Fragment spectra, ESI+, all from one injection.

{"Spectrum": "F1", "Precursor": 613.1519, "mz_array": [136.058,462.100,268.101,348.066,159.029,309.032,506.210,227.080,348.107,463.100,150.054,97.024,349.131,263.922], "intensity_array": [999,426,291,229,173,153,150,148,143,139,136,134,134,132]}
Tentative composition C20H26N10O11P+. Observed at 158 s.
Chance of each structure for C20H25N10O11P [M+H]+: 0.27 Nc1nc2c(ncn2C2OC(COP(=O)(O)OC3C(CO)OC(n4cnc5c(N)ncnc54)C3O)C(O)C2O)c(=O)[nH]1; 0.12 Nc1nc2c(ncn2C2OC(CO)C(O)C2OP(=O)(O)OCC2OC(n3cnc4c(N)ncnc43)C(O)C2O)c(=O)[nH]1; 0.07 Nc1nc2c(ncn2C2OC(CO)C(OP(=O)(O)OCC3OC(n4cnc5c(N)ncnc54)C(O)C3O)C2O)c(=O)[nH]1; 0.54 none of these

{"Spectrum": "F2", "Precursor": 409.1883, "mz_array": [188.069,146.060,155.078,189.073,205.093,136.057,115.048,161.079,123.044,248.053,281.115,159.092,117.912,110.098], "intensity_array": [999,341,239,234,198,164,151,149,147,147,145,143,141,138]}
Ion C22H25N4O4+, likely [M+H]+ of C22H24N4O4; structure open. This scan alone may not settle the call. Observed at 158 s.
Peaks: 281.115 C18H17O3+; 205.093 C6H13N4O4+; 159.092 C10H11N2+; 146.060 C9H8NO+; 123.044 C7H7O2+

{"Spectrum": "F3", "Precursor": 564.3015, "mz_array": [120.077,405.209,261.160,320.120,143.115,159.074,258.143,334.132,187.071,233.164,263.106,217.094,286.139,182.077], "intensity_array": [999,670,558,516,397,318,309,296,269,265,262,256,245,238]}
Tentative composition C27H42N5O8+. Observed at 235 s.
Peaks: 334.132 C11H20N5O7+; 286.139 C12H20N3O5+; 263.106 C18H15O2+; 261.160 C15H21N2O2+; 258.143 C11H20N3O4+; 233.164 C14H21N2O+; 187.071 C7H11N2O4+; 182.077 C4H12N3O5+; 120.077 C3H10N3O2+

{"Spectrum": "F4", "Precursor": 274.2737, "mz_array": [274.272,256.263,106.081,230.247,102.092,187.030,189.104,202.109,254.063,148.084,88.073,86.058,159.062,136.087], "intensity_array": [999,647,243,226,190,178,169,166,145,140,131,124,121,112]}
The ion is C16H36NO2+. Observed at 335 s.

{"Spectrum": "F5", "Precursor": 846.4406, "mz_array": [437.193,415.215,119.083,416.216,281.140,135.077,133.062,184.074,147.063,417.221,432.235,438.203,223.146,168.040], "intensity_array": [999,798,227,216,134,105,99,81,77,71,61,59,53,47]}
Tentative composition C48H64NO12+. Another ion of the same compound would help confirm this. Observed at 363 s.
Peaks: 438.203 C29H28NO3+; 437.193 C26H29O6+; 432.235 C24H34NO6+; 415.215 C17H35O11+; 223.146 C17H19+

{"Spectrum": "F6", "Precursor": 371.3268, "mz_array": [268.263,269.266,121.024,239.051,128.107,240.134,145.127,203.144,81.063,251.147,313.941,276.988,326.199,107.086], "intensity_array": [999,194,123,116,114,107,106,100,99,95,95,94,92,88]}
Tentative composition C21H43N2O3+. Observed at 365 s.
Peaks: 268.263 C17H34NO+; 203.144 C14H19O+; 128.107 C7H14NO+; 107.086 C8H11+

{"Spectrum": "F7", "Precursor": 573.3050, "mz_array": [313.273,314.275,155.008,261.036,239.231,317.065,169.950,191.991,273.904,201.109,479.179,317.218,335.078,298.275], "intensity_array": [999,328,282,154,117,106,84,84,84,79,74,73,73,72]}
Tentatively the lipid LPI 16:0 (C25H49O12P, [M+H]+). Observed at 389 s.
Peaks: 317.065 C9H18O10P+; 313.273 C19H37O3+; 261.036 C6H14O9P+

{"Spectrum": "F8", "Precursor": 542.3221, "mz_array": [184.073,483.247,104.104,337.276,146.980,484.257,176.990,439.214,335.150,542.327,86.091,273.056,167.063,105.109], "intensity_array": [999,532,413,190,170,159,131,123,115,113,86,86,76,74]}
Likely the lipid LPC 20:5 (C28H48NO7P, [M+H]+). Observed at 391 s.
Peaks: 542.327 precursor; 483.247 C25H40O7P+ (loss of C3H9N)

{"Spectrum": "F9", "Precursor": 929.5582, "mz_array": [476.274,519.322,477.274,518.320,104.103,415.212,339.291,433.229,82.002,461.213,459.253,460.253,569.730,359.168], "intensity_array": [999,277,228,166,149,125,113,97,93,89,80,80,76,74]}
Tentative composition C42H88N2NaO14P2+. Another ion of the same compound would help confirm this. Observed at 403 s.

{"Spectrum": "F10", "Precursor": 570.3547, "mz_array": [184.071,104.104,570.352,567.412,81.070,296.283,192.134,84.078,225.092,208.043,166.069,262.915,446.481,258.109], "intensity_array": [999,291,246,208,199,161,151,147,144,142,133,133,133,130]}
Tentative composition C30H53NO7P+. Observed at 411 s.

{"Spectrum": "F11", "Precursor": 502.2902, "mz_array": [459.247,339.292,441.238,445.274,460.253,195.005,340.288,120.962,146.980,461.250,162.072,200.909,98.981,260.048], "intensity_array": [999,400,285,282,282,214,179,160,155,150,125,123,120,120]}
Ion C23H46NNaO7P+, likely [M+Na]+ of C23H46NO7P; structure open. Class: Glycerophospholipids. Observed at 412 s.
Peaks: 459.247 C21H41NaO7P+ (loss of C2H5N); 445.274 C23H42O6P+ (loss of H4NNaO); 441.238 C21H39NaO6P+ (loss of C2H7NO); 146.980 C2H5NaO4P+

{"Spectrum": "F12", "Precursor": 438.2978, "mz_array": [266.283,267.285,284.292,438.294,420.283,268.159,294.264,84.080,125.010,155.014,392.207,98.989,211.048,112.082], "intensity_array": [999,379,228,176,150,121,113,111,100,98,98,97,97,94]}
Tentatively the lipid LPE O-16:1 (C21H44NO6P, [M+H]+). Observed at 414 s.
Peaks: 438.294 precursor; 420.283 C21H43NO5P+ (loss of H2O); 284.292 C18H38NO+; 266.283 C18H36N+; 84.080 C5H10N+

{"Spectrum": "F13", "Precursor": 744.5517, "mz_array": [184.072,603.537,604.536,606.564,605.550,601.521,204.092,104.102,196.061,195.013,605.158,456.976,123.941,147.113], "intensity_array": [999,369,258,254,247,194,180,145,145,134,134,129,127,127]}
Tentative composition C41H79NO8P+. Class: Glycerophospholipids. Observed at 430 s.
Peaks: 605.550 C39H73O4+; 604.536 C35H75NO4P+; 603.537 C39H71O4+; 601.521 C39H69O4+; 196.061 C9H10NO4+

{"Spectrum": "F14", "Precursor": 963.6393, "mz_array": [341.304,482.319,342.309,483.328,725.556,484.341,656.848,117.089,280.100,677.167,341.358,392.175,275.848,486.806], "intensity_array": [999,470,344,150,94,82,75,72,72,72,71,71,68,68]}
Tentative composition C46H97N2O14P2+. This scan alone may not settle the call. Observed at 434 s.
Peaks: 341.304 C21H41O3+; 117.089 C6H13O2+

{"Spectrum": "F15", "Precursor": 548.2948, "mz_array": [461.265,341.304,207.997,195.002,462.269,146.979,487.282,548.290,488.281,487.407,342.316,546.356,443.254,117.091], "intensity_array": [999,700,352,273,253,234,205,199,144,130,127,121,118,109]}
Likely the lipid LPS 18:0 (C24H48NO9P, [M+Na]+). Observed at 436 s.
Peaks: 548.290 precursor; 341.304 C21H41O3+; 207.997 C3H8NNaO6P+; 195.002 C3H9NaO6P+; 117.091 C6H13O2+

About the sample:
Source given for the study: Homo sapiens
MS platform: maXis
Preparation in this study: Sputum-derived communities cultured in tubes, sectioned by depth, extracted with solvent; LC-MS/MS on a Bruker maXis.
Material: sputum culture section
Treatment: untreated
Data set: 3D WinCF Tubes
